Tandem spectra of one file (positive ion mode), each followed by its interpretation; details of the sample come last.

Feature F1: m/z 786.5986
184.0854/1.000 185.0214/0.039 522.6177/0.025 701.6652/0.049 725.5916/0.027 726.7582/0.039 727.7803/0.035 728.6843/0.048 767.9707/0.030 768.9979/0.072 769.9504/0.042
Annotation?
Tentative composition C44H85NO8P+. Confidence 0.58. Eluted at 89.0 min.

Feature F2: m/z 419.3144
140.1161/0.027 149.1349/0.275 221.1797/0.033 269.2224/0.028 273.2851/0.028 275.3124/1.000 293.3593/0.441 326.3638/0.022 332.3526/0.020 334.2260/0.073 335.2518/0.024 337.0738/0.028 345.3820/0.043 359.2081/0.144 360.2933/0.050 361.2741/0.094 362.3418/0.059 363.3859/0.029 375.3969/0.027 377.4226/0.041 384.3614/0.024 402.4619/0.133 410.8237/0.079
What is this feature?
Tentative composition C26H43O4+. Some main peaks are unassigned, so the spectrum may be mixed. Eluted at 89.2 min.

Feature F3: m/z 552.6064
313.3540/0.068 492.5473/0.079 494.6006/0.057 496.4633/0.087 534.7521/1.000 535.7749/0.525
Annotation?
Tentative composition C37H78NO+. Eluted at 89.3 min.

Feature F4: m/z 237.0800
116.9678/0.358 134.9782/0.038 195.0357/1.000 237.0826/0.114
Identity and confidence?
Reads as calcium adduct ion (CaC8H21O3S+). Confidence 0.93. Eluted at 89.5 min.

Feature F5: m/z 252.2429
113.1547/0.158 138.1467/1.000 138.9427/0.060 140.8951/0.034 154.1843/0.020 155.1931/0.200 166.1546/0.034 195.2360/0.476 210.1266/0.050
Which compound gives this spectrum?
Ion formula C15H30N3+; adduct and structure open. This scan alone may not settle the call. Some main peaks are unassigned, so the spectrum may be mixed. Eluted at 89.5 min.

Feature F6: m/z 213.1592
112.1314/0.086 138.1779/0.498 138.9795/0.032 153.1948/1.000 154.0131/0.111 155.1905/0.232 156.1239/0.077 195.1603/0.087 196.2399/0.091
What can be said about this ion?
Tentative composition C11H21N2O2+. This scan alone may not settle the call. Some main peaks are unassigned, so the spectrum may be mixed. Eluted at 89.6 min.

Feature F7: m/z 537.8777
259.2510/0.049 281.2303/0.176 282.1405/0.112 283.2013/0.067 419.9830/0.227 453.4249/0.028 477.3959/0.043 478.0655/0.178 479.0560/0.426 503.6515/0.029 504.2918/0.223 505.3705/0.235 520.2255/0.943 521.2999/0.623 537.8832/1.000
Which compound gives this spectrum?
Likely inorganic or metal-containing ion. This scan alone may not settle the call. Confidence 0.78. Eluted at 89.6 min.

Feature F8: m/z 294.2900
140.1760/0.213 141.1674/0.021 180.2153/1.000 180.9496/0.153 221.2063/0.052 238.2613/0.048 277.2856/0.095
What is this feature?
Ion formula C18H36N3+; adduct and structure open. This scan alone may not settle the call. Some main peaks are unassigned, so the spectrum may be mixed. Eluted at 89.7 min.

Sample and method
Sample origin: Homo sapiens
Acquired on: LTQ Orbitrap Velos
Method: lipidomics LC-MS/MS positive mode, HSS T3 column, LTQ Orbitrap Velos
Material: primary human airway epithelial cells
Time: 36 h
Treatment: icMERS-CoV infection
Data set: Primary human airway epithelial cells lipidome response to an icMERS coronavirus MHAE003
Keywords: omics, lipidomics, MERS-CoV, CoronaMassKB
